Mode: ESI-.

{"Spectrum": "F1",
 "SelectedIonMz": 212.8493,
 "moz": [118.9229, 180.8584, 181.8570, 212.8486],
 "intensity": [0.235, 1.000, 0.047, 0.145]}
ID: Reads as inorganic or metal-containing ion. Retention time: 2050 s. Collision energy 21.5.

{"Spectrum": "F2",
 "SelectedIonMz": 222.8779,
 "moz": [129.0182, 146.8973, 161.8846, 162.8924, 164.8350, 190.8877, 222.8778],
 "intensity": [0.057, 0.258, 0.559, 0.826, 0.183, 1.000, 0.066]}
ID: Reads as inorganic or metal-containing ion. Retention time: 2050 s. Collision energy 21.5.

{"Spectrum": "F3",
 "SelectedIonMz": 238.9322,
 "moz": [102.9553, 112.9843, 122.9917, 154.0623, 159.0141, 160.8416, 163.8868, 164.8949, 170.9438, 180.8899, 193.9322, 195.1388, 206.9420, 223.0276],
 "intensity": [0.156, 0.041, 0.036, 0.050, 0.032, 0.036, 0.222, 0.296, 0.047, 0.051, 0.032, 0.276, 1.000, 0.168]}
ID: Reads as inorganic or metal-containing ion. The spectrum may be mixed. Retention time: 2050 s. Collision energy 21.5.

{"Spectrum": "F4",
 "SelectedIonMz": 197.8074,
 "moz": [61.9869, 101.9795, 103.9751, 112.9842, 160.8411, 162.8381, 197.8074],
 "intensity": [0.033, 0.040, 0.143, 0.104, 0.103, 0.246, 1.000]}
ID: Reads as inorganic or metal-containing ion. Retention time: 2051 s. Collision energy 21.5.

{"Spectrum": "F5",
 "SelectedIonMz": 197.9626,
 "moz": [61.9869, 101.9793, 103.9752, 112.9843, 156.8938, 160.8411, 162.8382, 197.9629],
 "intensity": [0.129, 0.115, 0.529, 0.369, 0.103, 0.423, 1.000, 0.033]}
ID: Reads as inorganic or metal-containing ion. The spectrum may be mixed. Retention time: 2051 s. Collision energy 21.5.

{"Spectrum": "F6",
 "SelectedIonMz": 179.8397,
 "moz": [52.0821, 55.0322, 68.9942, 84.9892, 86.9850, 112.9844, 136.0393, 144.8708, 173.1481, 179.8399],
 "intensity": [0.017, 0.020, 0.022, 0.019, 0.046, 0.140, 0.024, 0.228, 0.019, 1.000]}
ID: Reads as inorganic or metal-containing ion. Retention time: 2052 s. Collision energy 21.5.

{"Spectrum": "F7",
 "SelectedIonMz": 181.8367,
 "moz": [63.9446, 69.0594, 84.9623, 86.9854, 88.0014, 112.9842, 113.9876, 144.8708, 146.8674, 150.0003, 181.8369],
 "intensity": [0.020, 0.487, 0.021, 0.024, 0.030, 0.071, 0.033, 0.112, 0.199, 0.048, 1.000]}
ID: Reads as inorganic or metal-containing ion. Retention time: 2052 s. Collision energy 21.5.

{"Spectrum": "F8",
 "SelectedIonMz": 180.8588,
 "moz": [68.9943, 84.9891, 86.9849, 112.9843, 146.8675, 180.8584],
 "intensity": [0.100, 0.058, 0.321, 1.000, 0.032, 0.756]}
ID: Reads as inorganic or metal-containing ion. The spectrum may be mixed. Retention time: 2052 s. Collision energy 21.5.

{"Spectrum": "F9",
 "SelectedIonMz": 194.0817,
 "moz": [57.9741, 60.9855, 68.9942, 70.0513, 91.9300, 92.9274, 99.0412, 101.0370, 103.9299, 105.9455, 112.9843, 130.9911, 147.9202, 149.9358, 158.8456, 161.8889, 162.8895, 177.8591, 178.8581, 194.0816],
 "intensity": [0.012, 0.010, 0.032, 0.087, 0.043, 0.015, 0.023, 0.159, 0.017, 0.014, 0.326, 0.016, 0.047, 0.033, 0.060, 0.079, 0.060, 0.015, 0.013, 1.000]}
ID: Reads as inorganic or metal-containing ion. This scan alone may not settle the call. Retention time: 2055 s. Collision energy 21.5.

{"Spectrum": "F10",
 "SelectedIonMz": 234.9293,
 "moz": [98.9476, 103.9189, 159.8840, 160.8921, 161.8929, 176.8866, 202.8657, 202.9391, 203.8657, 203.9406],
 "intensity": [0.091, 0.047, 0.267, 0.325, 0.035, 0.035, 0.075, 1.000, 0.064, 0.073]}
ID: Reads as inorganic or metal-containing ion. Retention time: 2055 s. Collision energy 21.5.

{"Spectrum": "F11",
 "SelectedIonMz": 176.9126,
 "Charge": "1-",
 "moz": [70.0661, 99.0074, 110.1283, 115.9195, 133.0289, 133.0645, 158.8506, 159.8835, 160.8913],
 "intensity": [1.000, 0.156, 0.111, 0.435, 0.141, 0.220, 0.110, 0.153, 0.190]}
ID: Reads as inorganic or metal-containing ion. This scan alone may not settle the call. The spectrum may be mixed. Retention time: 2055 s. Collision energy 21.5.

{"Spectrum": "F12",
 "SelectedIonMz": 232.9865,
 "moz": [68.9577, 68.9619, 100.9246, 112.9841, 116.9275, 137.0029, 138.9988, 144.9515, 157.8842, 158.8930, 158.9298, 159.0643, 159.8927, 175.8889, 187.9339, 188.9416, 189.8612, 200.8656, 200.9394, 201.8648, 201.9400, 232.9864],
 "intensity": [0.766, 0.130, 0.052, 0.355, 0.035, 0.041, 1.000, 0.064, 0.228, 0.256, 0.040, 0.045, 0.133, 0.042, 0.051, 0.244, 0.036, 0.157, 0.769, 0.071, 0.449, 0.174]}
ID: Reads as inorganic or metal-containing ion. The spectrum may be mixed. Retention time: 2055 s. Collision energy 21.5.

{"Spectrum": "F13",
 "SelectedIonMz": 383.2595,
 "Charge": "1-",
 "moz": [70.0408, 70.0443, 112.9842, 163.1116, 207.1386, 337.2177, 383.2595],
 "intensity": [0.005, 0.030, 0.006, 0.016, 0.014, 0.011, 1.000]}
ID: Losses from the precursor: C2H6O to 337.2177. C25H35O3-; most likely C25H36O3 as [M-H]-. No structure assigned. Retention time: 2056 s. Collision energy 21.5.

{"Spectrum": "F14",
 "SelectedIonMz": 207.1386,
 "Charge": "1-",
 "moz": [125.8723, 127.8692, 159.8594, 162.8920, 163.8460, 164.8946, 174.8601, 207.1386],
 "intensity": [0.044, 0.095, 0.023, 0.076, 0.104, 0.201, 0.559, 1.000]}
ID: The ion is C13H19O2-. May be an in-source fragment. The spectrum may be mixed. Retention time: 2056 s. Collision energy 21.5.

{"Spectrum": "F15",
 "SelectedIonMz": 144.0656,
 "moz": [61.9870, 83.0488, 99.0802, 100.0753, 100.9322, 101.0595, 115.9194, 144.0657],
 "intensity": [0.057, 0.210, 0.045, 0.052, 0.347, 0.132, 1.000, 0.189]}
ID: Reads as inorganic or metal-containing ion. Retention time: 2057 s. Collision energy 21.5.

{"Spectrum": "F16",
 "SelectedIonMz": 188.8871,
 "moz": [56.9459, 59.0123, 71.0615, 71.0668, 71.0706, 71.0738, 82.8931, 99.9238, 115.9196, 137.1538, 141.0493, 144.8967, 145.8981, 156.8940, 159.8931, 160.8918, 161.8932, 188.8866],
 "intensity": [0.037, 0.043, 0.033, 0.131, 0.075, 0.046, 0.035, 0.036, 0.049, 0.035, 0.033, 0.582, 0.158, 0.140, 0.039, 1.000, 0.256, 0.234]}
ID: Reads as inorganic or metal-containing ion. Retention time: 2057 s. Collision energy 21.5.

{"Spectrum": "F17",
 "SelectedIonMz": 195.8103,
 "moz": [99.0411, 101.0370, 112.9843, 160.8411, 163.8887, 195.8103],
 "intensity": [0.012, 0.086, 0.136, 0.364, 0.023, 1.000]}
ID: Reads as inorganic or metal-containing ion. Retention time: 2058 s. Collision energy 21.5.

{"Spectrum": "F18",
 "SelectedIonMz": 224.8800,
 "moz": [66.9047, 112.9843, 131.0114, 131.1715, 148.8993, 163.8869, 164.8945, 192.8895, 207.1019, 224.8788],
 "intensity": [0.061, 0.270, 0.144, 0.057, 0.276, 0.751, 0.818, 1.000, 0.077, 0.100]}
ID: Reads as inorganic or metal-containing ion. Retention time: 2058 s. Collision energy 21.5.

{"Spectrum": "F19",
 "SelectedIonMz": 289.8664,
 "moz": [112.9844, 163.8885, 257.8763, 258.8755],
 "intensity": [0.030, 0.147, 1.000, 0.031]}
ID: Reads as inorganic or metal-containing ion. This scan alone may not settle the call. Retention time: 2058 s. Collision energy 21.5.

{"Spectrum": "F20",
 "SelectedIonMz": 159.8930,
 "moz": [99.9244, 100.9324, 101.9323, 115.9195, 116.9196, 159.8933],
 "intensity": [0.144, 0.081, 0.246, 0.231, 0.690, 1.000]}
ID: Reads as inorganic or metal-containing ion. The spectrum may be mixed. Retention time: 2059 s. Collision energy 21.5.

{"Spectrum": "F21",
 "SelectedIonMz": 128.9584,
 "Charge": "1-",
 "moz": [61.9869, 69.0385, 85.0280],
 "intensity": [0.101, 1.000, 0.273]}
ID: Reads as inorganic or metal-containing ion. This scan alone may not settle the call. The spectrum may be mixed. Retention time: 2060 s. Collision energy 21.5.

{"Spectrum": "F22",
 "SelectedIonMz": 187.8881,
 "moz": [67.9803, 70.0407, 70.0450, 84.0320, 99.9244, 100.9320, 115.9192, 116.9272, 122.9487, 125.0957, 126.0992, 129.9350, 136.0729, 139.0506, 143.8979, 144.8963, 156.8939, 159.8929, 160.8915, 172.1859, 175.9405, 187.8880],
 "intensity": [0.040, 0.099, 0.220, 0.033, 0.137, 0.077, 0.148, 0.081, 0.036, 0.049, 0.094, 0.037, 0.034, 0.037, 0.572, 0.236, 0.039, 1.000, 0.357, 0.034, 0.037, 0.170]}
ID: Reads as inorganic or metal-containing ion. Retention time: 2060 s. Collision energy 21.5.

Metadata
Species: Solanum lycopersicum
Acquired on: Thermo Q Exactive Plus Orbitrap
Study design: Lipidome of tomato roots under hypoxia (48 h waterlogging) compared with control plants, analysed by reversed-phase LC-MS/MS. Nine biological replicates per condition, each injected as technical replicates in two polarity runs.
Sample: method: C30 reversed phase, negative mode; extract: isopropanol/chloroform/methanol lipid extraction; strain: Moneymaker; treatment: control (no waterlogging); material: roots
Study: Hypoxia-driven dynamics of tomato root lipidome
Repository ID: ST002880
